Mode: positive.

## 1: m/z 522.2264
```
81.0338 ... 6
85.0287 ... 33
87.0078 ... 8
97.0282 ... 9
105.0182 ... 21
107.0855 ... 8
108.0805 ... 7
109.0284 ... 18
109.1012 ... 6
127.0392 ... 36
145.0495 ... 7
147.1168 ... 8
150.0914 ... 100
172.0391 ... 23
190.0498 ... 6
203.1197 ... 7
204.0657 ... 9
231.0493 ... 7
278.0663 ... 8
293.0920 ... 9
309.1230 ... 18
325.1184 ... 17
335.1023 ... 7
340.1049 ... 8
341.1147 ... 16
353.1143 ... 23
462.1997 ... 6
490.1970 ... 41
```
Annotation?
Likely formula C28H31N3O7 ([M+H]+, ion C28H32N3O7+). Estimated probability 0.89. RT 207 s.
Peak formulas, by exact mass: 490.1970 C27H28N3O6+ (CH4O lost); 353.1143 C19H17N2O5+ (C9H15NO2 lost); 341.1147 C18H17N2O5+ (C10H15NO2 lost); 335.1023 C19H15N2O4+ (C9H17NO3 lost); 325.1184 C18H17N2O4+ (C10H15NO3 lost); 309.1230 C18H17N2O3+; 293.0920 C17H13N2O3+; 278.0663 C13H12NO6+; 231.0493 C9H11O7+; 204.0657 C11H10NO3+; 190.0498 C10H8NO3+; 172.0391 C10H6NO2+; 150.0914 C9H12NO+; 147.1168 C11H15+; 145.0495 C6H9O4+; 127.0392 C6H7O3+; 109.1012 C8H13+; 109.0284 C6H5O2+; 108.0805 C7H10N+; 107.0855 C8H11+; 105.0182 C3H5O4+; 97.0282 C5H5O2+; 87.0078 C3H3O3+; 85.0287 C4H5O2+; 81.0338 C5H5O+

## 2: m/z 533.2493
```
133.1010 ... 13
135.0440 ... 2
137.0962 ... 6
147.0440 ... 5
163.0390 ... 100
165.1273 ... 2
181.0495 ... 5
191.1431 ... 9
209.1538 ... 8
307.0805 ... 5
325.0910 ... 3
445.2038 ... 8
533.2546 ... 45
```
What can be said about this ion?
By mass alone: 137.0962 C9H13O+, 133.1010 C10H13+. Ranked ion formulas (unconfirmed): C27H37N2O9+ 0.39. RT 202 s.

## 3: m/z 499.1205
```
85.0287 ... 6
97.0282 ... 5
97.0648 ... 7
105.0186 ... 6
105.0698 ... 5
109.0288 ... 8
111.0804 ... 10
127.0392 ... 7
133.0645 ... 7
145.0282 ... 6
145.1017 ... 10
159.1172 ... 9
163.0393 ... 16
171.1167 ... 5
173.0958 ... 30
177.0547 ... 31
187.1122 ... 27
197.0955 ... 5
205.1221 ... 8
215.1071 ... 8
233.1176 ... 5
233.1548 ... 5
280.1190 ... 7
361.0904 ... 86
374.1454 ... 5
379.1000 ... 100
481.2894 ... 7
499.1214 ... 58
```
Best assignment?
By mass alone: 171.1167 C13H15+, 159.1172 C12H15+, 145.1017 C11H13+, 127.0392 C6H7O3+, 111.0804 C7H11O+, 109.0288 C6H5O2+, 105.0698 C8H9+, 105.0186 C3H5O4+, 97.0648 C6H9O+, 97.0282 C5H5O2+, 85.0287 C4H5O2+. Ranked ion formulas (unconfirmed): C23H24NaO11+ 0.11. RT 193 s.

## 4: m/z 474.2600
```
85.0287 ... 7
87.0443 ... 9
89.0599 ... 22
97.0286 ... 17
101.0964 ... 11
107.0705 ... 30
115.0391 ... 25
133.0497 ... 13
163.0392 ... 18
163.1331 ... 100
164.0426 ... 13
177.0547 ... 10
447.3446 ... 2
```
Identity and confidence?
By mass alone: 163.1331 C8H19O3+, 133.0497 C5H9O4+, 115.0391 C5H7O3+, 107.0705 C4H11O3+, 101.0964 C6H13O+, 97.0286 C5H5O2+, 89.0599 C4H9O2+, 87.0443 C4H7O2+, 85.0287 C4H5O2+. Commonly read as 89.0599 (polyethylene glycol unit), though other structures fit. Ranked ion formulas (unconfirmed): C25H36N3O6+ 0.38. RT 133 s.

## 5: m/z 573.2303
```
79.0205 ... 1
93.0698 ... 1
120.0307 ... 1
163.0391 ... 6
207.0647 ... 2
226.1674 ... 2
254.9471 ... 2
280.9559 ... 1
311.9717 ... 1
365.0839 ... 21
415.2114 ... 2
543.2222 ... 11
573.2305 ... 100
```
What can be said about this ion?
Likely formula C28H38O11 ([M+Na]+, ion C28H38NaO11+). Estimated probability 0.86. RT 198 s.
Ranked candidates for C28H38O11 [M+Na]+: CC(C=CC1(O)C(C)CC(=O)CC1(C)C)OC1OC(COC(=O)C=Cc2ccc(O)c(O)c2)C(O)C(O)C1O, p=38%; something else, p=62%
Peak formulas, by exact mass: 573.2305 precursor; 543.2222 C27H36NaO10+ (CH2O lost); 415.2114 C24H31O6+ (C4H7NaO5 lost); 365.0839 C15H18NaO9+; 207.0647 C11H11O4+; 163.0391 C9H7O3+; 93.0698 C7H9+

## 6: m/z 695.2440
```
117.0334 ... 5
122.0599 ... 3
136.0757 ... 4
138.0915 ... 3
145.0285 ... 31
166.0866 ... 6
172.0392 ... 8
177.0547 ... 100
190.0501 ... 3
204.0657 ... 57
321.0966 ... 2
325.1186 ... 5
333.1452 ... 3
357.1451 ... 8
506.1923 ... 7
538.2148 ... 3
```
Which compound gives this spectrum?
Ion formula probably C35H39N2O13+. Another ion of the same compound would help confirm this. Estimated probability 0.64. RT 188 s.
Peak formulas, by exact mass: 357.1451 C19H21N2O5+; 325.1186 C18H17N2O4+; 204.0657 C11H10NO3+; 177.0547 C10H9O3+; 172.0392 C10H6NO2+; 166.0866 C9H12NO2+; 145.0285 C9H5O2+; 136.0757 C8H10NO+; 117.0334 C8H5O+

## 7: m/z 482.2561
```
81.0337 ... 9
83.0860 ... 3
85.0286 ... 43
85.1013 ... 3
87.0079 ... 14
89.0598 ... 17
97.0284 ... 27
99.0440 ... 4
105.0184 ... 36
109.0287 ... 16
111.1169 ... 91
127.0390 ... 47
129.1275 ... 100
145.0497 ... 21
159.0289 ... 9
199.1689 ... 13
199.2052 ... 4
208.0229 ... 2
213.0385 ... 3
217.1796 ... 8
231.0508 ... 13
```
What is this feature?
By mass alone: 159.0289 C6H7O5+, 145.0497 C6H9O4+, 129.1275 C8H17O+, 127.0390 C6H7O3+, 111.1169 C8H15+, 109.0287 C6H5O2+, 105.0184 C3H5O4+, 97.0284 C5H5O2+, 89.0598 C4H9O2+, 87.0079 C3H3O3+, 85.0286 C4H5O2+, 81.0337 C5H5O+. Commonly read as 89.0598 (polyethylene glycol unit), though other structures fit. Ranked ion formulas (unconfirmed): C28H36NO6+ 0.15. RT 232 s.

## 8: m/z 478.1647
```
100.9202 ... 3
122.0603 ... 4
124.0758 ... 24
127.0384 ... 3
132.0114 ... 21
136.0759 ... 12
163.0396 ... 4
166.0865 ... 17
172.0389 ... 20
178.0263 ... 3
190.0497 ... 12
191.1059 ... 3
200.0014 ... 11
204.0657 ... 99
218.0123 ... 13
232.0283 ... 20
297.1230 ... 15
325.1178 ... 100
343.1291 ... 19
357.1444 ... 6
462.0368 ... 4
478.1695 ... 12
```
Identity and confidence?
By mass alone: 166.0865 C9H12NO2+, 136.0759 C8H10NO+, 124.0758 C7H10NO+. Ranked ion formulas (unconfirmed): C22H28N3O7S+ 0.35. RT 146 s.

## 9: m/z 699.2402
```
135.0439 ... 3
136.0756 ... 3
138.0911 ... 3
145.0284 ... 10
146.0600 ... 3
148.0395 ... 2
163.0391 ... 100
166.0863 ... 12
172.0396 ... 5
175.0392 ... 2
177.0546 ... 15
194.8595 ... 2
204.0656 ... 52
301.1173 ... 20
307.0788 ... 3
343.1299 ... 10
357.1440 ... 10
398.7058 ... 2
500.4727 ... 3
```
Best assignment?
Ranked ion formulas (unconfirmed): C34H39N2O14+ 0.22. RT 175 s.

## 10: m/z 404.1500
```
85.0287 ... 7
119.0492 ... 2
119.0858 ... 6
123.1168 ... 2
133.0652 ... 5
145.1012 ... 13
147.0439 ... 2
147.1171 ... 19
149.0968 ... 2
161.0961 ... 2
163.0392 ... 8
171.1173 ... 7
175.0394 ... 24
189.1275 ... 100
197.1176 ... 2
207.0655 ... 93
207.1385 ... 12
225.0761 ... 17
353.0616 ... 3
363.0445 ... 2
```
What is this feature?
Ranked ion formulas (unconfirmed): C24H22NO5+ 0.80. If C24H22NO5+: fragment formulas: 225.0761 C11H13O5+, 207.0655 C11H11O4+, 175.0394 C10H7O3+, 171.1173 C13H15+, 163.0392 C9H7O3+, 147.1171 C11H15+, 145.1012 C11H13+, 133.0652 C9H9O+, 119.0858 C9H11+, 85.0287 C4H5O2+. RT 122 s.

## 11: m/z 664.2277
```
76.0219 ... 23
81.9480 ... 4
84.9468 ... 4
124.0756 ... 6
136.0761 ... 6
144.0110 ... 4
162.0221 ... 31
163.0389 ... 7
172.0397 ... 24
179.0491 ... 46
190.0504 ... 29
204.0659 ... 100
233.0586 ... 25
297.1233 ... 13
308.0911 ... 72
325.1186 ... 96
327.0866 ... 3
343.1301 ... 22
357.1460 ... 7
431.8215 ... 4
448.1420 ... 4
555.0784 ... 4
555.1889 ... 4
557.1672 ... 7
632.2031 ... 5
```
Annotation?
By mass alone: 136.0761 C8H10NO+, 124.0756 C7H10NO+. Ranked ion formulas (unconfirmed): C30H39N3O12P+ 0.14. RT 150 s.

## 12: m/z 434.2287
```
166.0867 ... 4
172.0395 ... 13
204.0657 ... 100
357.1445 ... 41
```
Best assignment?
Ion formula probably C22H32N3O6+. Estimated probability 0.80. RT 182 s.
Peak formulas, by exact mass: 357.1445 C19H21N2O5+ (C3H11NO lost); 204.0657 C11H10NO3+; 172.0395 C10H6NO2+

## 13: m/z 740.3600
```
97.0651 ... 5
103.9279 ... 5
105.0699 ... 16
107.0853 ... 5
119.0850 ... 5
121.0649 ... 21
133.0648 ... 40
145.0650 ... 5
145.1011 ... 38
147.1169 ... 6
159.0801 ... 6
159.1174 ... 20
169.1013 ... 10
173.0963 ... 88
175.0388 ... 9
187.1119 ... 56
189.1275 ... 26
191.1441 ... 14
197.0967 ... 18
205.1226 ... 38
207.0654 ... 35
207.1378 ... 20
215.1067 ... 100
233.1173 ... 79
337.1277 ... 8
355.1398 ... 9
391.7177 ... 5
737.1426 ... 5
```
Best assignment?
By mass alone: 169.1013 C13H13+, 159.1174 C12H15+, 147.1169 C11H15+, 145.1011 C11H13+, 121.0649 C8H9O+, 107.0853 C8H11+, 105.0699 C8H9+, 97.0651 C6H9O+. Ranked ion formulas (unconfirmed): C47H50NO7+ 0.35; C35H54N3O14+ 0.11. RT 219 s.

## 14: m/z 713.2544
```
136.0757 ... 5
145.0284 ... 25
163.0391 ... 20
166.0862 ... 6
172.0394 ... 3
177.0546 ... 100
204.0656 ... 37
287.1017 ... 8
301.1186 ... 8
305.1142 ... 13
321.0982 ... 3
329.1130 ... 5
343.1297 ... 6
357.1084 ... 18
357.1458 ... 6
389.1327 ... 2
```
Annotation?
Ion formula probably C35H41N2O14+. Estimated probability 0.70. RT 189 s.
Peak formulas, by exact mass: 357.1458 C19H21N2O5+; 357.1084 C18H17N2O6+; 343.1297 C18H19N2O5+; 329.1130 C17H17N2O5+; 305.1142 C15H17N2O5+; 301.1186 C16H17N2O4+; 287.1017 C15H15N2O4+; 204.0656 C11H10NO3+; 177.0546 C10H9O3+; 166.0862 C9H12NO2+; 163.0391 C9H7O3+; 145.0284 C9H5O2+; 136.0757 C8H10NO+

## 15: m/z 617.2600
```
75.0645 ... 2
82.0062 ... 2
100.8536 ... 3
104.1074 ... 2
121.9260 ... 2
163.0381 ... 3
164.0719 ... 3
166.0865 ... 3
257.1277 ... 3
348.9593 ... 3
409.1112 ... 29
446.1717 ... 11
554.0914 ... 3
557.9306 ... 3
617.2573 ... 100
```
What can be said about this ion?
Likely formula C30H42O12 ([M+Na]+, ion C30H42NaO12+). This scan alone may not settle the call. Estimated probability 0.72. RT 182 s.
Peak formulas, by exact mass: 617.2573 precursor; 446.1717 C27H26O6+•; 409.1112 C17H22NaO10+; 163.0381 C9H7O3+

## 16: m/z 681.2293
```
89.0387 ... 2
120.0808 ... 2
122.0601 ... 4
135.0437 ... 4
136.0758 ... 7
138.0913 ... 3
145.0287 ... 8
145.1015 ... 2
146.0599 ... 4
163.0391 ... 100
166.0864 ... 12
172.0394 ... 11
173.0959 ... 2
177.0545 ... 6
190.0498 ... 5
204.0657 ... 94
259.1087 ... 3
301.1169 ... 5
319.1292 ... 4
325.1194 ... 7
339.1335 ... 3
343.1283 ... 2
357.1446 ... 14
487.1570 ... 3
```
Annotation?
Ion formula probably C34H37N2O13+. Estimated probability 0.51. RT 174 s.
Peak formulas, by exact mass: 357.1446 C19H21N2O5+; 325.1194 C18H17N2O4+; 204.0657 C11H10NO3+; 190.0498 C10H8NO3+; 177.0545 C10H9O3+; 172.0394 C10H6NO2+; 166.0864 C9H12NO2+; 163.0391 C9H7O3+; 146.0599 C9H8NO+; 145.0287 C9H5O2+; 136.0758 C8H10NO+; 135.0437 C8H7O2+

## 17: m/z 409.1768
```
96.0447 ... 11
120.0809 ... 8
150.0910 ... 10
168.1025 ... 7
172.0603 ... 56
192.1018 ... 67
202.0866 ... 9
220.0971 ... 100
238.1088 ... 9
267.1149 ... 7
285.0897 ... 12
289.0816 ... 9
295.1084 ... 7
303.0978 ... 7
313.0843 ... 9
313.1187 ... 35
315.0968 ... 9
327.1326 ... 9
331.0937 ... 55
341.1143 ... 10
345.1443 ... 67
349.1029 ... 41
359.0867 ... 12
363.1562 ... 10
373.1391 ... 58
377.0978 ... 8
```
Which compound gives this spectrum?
Losses from the precursor: C5H8 to 341.1143. By mass alone: 168.1025 C9H14NO2+, 120.0809 C8H10N+, 96.0447 C5H6NO+. Ranked ion formulas (unconfirmed): C23H25N2O5+ 0.09. RT 123 s.

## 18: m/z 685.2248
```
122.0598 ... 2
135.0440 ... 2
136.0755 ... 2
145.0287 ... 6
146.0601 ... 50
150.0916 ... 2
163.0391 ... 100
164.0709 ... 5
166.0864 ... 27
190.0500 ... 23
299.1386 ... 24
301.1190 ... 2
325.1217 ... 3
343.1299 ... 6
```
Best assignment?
Ranked ion formulas (unconfirmed): C33H37N2O14+ 0.22. RT 164 s.

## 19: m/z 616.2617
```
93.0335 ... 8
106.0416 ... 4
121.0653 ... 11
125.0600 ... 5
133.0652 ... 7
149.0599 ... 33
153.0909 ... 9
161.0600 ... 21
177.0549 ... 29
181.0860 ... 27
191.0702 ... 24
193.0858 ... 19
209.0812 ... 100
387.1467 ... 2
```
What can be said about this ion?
Tentatively COc1cc(C=CCO)cc(OC)c1OC(CO)C(O)c1cc(OC)c(OC2OC(CO)C(O)C(O)C2O)c(OC)c1 or a related isomer (C28H38O14, [M+NH4]+). Class: Lignan glycosides. Estimated probability 0.52. RT 138 s.
Ranked candidates for C28H38O14 [M+NH4]+: COc1cc(C=CCO)cc(OC)c1OC(CO)C(O)c1cc(OC)c(OC2OC(CO)C(O)C(O)C2O)c(OC)c1, p=11%; COc1cc(C(O)C(COC2OC(CO)C(O)C(O)C2O)Oc2c(OC)cc(C=CCO)cc2OC)cc(OC)c1O, p=9%; COc1cc(C(O)C(CO)Oc2c(OC)cc(C=CCOC3OC(CO)C(O)C(O)C3O)cc2OC)cc(OC)c1O, p=4%; COc1cc(C(O)C(COC2C(O)OC(CO)C(O)C2O)Oc2c(OC)cc(C=CCO)cc2OC)cc(OC)c1O, p=3%; something else, p=73%
Peak formulas, by exact mass: 209.0812 C11H13O4+; 193.0858 C11H13O3+; 191.0702 C11H11O3+; 181.0860 C10H13O3+; 177.0549 C10H9O3+; 161.0600 C10H9O2+; 153.0909 C9H13O2+; 149.0599 C9H9O2+; 133.0652 C9H9O+; 125.0600 C7H9O2+; 121.0653 C8H9O+; 93.0335 C6H5O+

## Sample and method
Organism or sample type: Cucumis melo
MS platform: Q Exactive
Material: leaf 4
Treatment: Pseudomonas 1606
Project: bacterized plants
